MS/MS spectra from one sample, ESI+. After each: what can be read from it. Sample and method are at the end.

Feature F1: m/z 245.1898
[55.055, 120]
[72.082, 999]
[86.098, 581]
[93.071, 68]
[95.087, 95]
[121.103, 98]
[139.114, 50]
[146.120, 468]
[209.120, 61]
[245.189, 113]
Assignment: By mass alone: 55.055 C4H7+. Observed at 253 s.

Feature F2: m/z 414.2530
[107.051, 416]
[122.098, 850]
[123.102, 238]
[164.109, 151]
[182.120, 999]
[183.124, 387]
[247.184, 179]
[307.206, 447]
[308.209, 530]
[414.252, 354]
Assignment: No confident match or formula. Observed at 261 s.

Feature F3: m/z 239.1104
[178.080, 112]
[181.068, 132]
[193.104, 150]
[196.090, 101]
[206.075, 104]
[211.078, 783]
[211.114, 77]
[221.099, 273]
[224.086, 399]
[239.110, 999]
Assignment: Ranked ion formulas (unconfirmed): C13H19O2S+ 0.53. Assuming C13H19O2S+: fragments: 221.099 C13H17OS+, 211.114 C12H19OS+, 211.078 C11H15O2S+, 193.104 C12H17S+, 181.068 C10H13OS+. Losses from the precursor: H2O to 221.099, C2H4 to 211.078, CH2O2 to 193.104. Observed at 250 s.

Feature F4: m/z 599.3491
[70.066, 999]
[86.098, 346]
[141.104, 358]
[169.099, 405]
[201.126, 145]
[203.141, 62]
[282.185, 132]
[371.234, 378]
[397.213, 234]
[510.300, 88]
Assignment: By mass alone: 86.098 C5H12N+, 70.066 C4H8N+. Observed at 258 s.

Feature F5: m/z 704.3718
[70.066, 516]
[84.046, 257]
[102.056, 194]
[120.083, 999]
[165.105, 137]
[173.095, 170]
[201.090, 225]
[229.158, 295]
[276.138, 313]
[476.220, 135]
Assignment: By mass alone: 84.046 C4H6NO+, 70.066 C4H8N+. Observed at 257 s.

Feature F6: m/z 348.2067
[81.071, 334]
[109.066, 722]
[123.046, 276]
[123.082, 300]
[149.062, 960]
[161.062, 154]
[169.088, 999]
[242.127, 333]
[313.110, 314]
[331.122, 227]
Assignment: By mass alone: 81.071 C6H9+. Observed at 254 s.

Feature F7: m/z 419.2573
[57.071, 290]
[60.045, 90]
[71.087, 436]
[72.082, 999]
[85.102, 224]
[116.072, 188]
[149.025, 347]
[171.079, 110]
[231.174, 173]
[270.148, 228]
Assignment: By mass alone: 85.102 C6H13+, 72.082 C4H10N+, 71.087 C5H11+, 60.045 C2H6NO+, 57.071 C4H9+. Observed at 228 s.

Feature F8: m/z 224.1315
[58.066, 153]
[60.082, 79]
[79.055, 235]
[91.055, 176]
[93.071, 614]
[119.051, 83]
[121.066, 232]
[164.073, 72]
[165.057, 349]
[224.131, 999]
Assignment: Losses from the precursor: C3H9N to 165.057. By mass alone: 60.082 C3H10N+, 58.066 C3H8N+. Observed at 232 s.

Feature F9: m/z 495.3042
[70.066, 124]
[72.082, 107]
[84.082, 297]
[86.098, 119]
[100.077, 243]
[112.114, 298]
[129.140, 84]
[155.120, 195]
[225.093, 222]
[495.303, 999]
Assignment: By mass alone: 86.098 C5H12N+, 84.082 C5H10N+, 72.082 C4H10N+, 70.066 C4H8N+. Observed at 233 s.

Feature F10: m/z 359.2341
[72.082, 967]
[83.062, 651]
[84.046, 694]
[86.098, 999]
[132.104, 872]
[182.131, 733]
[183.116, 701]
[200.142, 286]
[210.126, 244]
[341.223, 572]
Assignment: Losses from the precursor: H2O to 341.223. By mass alone: 86.098 C5H12N+, 84.046 C4H6NO+, 83.062 C4H7N2+, 72.082 C4H10N+. Observed at 221 s.

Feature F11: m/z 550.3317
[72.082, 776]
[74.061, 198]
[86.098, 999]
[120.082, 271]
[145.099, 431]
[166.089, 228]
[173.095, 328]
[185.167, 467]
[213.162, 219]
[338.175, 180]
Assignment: By mass alone: 86.098 C5H12N+, 74.061 C3H8NO+, 72.082 C4H10N+. Observed at 259 s.

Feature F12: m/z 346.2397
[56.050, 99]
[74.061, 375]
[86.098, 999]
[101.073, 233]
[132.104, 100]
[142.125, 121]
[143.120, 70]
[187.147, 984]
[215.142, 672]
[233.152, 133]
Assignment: By mass alone: 86.098 C5H12N+, 74.061 C3H8NO+, 56.050 C3H6N+. Observed at 248 s.

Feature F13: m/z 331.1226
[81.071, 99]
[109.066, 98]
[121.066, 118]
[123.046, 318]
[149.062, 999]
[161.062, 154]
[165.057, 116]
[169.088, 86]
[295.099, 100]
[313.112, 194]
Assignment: Losses from the precursor: H2O to 313.112. By mass alone: 81.071 C6H9+. Observed at 253 s.

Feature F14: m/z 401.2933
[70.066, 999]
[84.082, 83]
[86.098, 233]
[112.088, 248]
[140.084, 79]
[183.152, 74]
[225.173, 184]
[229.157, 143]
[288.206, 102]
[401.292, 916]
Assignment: Ranked ion formulas (unconfirmed): C23H37N4O2+ 0.29. By mass alone: 86.098 C5H12N+, 70.066 C4H8N+. Observed at 220 s.

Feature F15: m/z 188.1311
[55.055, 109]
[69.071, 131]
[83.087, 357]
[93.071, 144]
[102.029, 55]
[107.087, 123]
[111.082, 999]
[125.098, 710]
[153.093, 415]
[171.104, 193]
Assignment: Losses from the precursor: NH3 to 171.104, H2O + NH3 to 153.093. Observed at 265 s.

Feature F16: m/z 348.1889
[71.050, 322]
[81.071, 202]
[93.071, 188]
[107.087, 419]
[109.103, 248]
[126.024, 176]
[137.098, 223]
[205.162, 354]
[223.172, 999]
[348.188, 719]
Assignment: By mass alone: 81.071 C6H9+, 71.050 C4H7O+. Observed at 263 s.

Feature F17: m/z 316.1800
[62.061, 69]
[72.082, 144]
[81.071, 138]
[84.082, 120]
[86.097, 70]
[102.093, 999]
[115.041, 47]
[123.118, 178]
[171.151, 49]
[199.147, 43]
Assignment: By mass alone: 86.097 C5H12N+, 81.071 C6H9+, 72.082 C4H10N+, 62.061 C2H8NO+. Observed at 220 s.

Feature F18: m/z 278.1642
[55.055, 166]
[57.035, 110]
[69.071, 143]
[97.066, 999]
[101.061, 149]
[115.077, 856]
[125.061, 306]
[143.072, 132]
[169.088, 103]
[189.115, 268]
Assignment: By mass alone: 69.071 C5H9+, 57.035 C3H5O+, 55.055 C4H7+. Observed at 257 s.

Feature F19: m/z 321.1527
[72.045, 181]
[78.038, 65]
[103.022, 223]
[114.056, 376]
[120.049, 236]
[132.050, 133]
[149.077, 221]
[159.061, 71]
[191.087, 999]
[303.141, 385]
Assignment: Losses from the precursor: H2O to 303.141. By mass alone: 72.045 C3H6NO+. Observed at 238 s.

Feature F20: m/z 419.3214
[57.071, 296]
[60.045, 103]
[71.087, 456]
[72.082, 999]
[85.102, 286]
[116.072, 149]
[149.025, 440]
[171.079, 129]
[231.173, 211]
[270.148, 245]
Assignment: By mass alone: 85.102 C6H13+, 72.082 C4H10N+, 71.087 C5H11+, 60.045 C2H6NO+, 57.071 C4H9+. Observed at 228 s.

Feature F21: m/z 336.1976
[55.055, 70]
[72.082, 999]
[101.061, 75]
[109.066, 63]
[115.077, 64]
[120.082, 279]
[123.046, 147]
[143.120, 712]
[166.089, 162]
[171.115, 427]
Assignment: By mass alone: 72.082 C4H10N+, 55.055 C4H7+. Observed at 239 s.

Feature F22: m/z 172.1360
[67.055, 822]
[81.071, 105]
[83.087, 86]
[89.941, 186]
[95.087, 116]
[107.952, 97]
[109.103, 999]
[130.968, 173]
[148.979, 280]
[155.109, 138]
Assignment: Losses from the precursor: NH3 to 155.109. By mass alone: 83.087 C6H11+, 81.071 C6H9+, 67.055 C5H7+. Observed at 256 s.

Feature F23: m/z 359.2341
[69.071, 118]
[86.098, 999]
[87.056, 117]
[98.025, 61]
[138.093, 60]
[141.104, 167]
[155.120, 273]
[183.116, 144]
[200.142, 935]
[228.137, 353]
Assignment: Ranked ion formulas (unconfirmed): C21H31N2O3+ 0.34. By mass alone: 87.056 C3H7N2O+, 86.098 C5H12N+, 69.071 C5H9+. Observed at 243 s.

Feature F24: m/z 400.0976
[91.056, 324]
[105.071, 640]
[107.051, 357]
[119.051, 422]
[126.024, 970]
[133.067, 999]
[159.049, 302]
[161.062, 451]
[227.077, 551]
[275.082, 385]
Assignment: Tentative composition C18H19NNaO8+. Another ion of the same compound would help confirm this. Some main peaks are unassigned, so the spectrum may be mixed. Observed at 270 s.

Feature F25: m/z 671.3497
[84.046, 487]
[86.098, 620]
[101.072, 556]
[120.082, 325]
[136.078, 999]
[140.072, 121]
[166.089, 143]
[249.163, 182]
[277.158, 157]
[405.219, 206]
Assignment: By mass alone: 86.098 C5H12N+, 84.046 C4H6NO+. Observed at 247 s.

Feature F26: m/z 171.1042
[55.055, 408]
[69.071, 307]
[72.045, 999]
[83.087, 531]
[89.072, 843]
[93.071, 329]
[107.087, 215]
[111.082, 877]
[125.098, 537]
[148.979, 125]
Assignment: Losses from the precursor: CH2O2 to 125.098, C2H4O2 to 111.082. By mass alone: 83.087 C6H11+, 69.071 C5H9+, 55.055 C4H7+. Observed at 263 s.

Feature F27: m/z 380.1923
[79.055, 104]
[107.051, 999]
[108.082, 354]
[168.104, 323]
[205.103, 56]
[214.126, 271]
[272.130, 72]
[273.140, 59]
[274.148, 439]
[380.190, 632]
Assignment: The ion is C16H30NO9+. A better scan would help confirm this. Observed at 269 s.

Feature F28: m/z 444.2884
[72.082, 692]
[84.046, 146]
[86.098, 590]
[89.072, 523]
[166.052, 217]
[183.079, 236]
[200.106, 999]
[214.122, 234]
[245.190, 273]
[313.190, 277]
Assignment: Ranked ion formulas (unconfirmed): C23H43NO5P+ 0.10. By mass alone: 86.098 C5H12N+, 84.046 C4H6NO+, 72.082 C4H10N+. Observed at 243 s.

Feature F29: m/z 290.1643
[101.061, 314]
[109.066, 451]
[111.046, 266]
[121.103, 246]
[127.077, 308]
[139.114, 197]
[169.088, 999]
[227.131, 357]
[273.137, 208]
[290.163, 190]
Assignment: Losses from the precursor: NH3 to 273.137. Observed at 242 s.

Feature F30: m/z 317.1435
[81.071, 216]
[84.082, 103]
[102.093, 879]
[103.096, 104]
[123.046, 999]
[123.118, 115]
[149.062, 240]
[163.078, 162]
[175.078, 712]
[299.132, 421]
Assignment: Losses from the precursor: H2O to 299.132. By mass alone: 84.082 C5H10N+. Observed at 222 s.

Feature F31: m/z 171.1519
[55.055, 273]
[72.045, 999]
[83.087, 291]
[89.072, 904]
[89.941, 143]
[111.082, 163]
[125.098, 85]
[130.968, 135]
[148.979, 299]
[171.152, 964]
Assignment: By mass alone: 83.087 C6H11+, 72.045 C3H6NO+, 55.055 C4H7+. Observed at 244 s.

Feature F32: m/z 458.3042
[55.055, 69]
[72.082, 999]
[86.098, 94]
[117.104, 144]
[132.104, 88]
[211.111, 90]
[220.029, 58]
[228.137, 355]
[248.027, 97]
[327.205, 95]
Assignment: Ranked ion formulas (unconfirmed): C24H45NO5P+ 0.08. By mass alone: 86.098 C5H12N+, 72.082 C4H10N+, 55.055 C4H7+. Observed at 245 s.

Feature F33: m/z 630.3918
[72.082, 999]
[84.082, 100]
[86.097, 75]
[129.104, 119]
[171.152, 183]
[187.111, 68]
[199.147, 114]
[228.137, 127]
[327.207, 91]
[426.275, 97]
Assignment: Ranked ion formulas (unconfirmed): C38H52N3O5+ 0.11. By mass alone: 86.097 C5H12N+, 84.082 C5H10N+, 72.082 C4H10N+. Observed at 229 s.

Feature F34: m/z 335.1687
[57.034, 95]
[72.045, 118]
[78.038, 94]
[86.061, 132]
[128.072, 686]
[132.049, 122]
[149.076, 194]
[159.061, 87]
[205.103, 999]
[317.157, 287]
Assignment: Losses from the precursor: H2O to 317.157. By mass alone: 86.061 C4H8NO+, 72.045 C3H6NO+, 57.034 C3H5O+. Observed at 265 s.

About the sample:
Source: Mus musculus
Mass spectrometer: Q Exactive
Data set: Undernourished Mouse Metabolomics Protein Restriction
